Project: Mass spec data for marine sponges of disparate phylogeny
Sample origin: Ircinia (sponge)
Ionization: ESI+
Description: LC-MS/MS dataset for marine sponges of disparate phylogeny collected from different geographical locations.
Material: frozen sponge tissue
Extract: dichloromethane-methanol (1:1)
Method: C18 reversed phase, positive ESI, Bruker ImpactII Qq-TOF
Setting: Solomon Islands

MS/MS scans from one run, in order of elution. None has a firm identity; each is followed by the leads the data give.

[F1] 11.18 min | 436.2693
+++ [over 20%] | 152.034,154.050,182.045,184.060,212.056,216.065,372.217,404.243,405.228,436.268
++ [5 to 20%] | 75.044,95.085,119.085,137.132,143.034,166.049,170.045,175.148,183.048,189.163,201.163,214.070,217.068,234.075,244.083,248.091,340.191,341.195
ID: Losses from the precursor: CH5N to 405.228, CH4O to 404.243. C24H38NO6+; most likely C24H37NO6 as [M+H]+. No structure assigned.

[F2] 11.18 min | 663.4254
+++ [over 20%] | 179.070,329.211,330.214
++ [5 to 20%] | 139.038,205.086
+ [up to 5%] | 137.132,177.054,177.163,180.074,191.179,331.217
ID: Ion formula probably C41H59O7+.

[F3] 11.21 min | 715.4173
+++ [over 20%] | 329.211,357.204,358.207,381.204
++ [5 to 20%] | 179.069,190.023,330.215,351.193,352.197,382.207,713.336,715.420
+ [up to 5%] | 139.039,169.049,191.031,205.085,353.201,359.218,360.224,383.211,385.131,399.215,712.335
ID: Ion formula probably C42H60NaO8+.

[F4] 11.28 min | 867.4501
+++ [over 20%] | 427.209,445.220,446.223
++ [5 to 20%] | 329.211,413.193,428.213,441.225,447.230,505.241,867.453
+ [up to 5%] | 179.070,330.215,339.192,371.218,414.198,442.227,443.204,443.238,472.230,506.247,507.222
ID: Ion formula probably C46H68NaO14+.

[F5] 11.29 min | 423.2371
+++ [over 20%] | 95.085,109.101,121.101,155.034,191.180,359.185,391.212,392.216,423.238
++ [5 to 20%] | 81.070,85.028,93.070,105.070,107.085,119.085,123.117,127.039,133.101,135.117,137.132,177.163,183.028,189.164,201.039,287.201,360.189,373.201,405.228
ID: Losses from the precursor: H2O to 405.228, CH4O to 391.212. C23H35O7+; most likely C23H34O7 as [M+H]+. No structure assigned.

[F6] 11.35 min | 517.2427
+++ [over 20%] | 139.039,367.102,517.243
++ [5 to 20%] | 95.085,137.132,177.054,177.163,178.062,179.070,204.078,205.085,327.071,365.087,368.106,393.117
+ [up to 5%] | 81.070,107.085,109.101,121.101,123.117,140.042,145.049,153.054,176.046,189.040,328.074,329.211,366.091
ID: Small ions: 109.101 C8H13+, 95.085 C7H11+, 81.070 C6H9+. Formula candidates: C28H37O9+ (95% of fragment height). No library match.

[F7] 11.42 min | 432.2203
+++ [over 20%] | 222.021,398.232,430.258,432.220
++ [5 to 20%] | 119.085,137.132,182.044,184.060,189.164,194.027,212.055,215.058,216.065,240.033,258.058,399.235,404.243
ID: Losses from the precursor: H2S to 398.232. Small ions: 119.085 C9H11+. No formula scored well. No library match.

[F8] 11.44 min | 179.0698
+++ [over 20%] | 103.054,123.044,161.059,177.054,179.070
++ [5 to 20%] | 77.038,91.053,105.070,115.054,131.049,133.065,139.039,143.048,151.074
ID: Losses from the precursor: H2O to 161.059, CO to 151.074, CH2O2 to 133.065, C2H2O3 to 105.070. The ion is C10H11O3+.

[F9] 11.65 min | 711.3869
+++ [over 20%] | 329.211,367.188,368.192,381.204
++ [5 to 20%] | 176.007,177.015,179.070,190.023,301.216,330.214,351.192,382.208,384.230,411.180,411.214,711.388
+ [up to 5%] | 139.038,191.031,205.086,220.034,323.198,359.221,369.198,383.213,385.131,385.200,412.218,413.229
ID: The ion is C42H56NaO8+. This scan alone may not settle the call.

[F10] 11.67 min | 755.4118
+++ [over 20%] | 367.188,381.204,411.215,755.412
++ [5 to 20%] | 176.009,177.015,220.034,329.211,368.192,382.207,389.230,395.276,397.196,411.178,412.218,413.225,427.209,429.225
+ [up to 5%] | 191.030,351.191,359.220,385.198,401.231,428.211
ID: Formula candidates: C39H64O12P+ (100% of fragment height). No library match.

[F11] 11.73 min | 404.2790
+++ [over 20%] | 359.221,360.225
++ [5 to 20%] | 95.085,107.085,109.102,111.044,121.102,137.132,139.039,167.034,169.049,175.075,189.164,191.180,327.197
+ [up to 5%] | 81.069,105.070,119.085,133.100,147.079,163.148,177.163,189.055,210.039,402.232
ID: Losses from the precursor: C2H7N to 359.221. Ion formula probably C24H38NO4+.

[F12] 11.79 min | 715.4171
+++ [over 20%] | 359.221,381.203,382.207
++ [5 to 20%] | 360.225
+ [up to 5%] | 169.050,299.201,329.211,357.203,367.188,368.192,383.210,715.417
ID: Ion formula probably C42H60NaO8+.

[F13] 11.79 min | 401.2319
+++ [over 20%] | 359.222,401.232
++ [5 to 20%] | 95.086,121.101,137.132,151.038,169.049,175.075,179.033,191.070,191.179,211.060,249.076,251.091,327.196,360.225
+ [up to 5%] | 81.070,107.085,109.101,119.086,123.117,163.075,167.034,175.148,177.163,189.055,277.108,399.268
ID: Losses from the precursor: C2H2O to 359.222. C24H33O5+; most likely C24H32O5 as [M+H]+. No structure assigned.

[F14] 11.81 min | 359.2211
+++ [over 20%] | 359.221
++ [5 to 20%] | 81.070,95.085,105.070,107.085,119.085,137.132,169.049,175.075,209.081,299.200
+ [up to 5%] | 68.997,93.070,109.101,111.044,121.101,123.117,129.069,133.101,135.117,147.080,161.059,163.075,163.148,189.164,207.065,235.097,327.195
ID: Losses from the precursor: CH4O to 327.195, C2H4O2 to 299.200. C22H31O4+; most likely C22H30O4 as [M+H]+. No structure assigned.

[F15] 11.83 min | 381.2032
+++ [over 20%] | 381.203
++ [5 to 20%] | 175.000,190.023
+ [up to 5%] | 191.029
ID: Ion formula probably C22H30NaO4+. Class: Prenol lipids.

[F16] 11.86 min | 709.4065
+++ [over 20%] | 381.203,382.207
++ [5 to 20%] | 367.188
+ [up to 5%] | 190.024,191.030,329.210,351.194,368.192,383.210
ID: Formula candidates: C38H62O10P+ (97% of fragment height). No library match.

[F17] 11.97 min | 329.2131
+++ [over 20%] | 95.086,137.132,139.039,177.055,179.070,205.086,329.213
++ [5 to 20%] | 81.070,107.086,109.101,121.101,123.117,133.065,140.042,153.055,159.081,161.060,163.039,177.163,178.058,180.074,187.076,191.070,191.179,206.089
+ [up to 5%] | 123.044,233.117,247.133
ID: Ion formula probably C21H29O3+. This scan alone may not settle the call.

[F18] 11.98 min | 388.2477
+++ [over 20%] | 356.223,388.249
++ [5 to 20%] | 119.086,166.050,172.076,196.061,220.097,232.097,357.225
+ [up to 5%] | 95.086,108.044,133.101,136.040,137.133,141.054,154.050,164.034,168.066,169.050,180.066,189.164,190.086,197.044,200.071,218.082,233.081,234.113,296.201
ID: Losses from the precursor: CH4O to 356.223. Small ions: 133.101 C10H13+, 119.086 C9H11+, 95.086 C7H11+. Formula candidates: C23H34NO4+ (91% of fragment height). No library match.

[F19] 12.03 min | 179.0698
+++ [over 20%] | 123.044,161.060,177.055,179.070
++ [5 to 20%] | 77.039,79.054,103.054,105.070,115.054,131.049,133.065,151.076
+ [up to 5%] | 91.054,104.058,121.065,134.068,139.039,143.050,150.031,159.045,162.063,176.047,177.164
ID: Losses from the precursor: H2O to 161.060, CH2O2 to 133.065, CH2O2 + H2O to 115.054, C2H2O3 to 105.070. The ion is C10H11O3+.
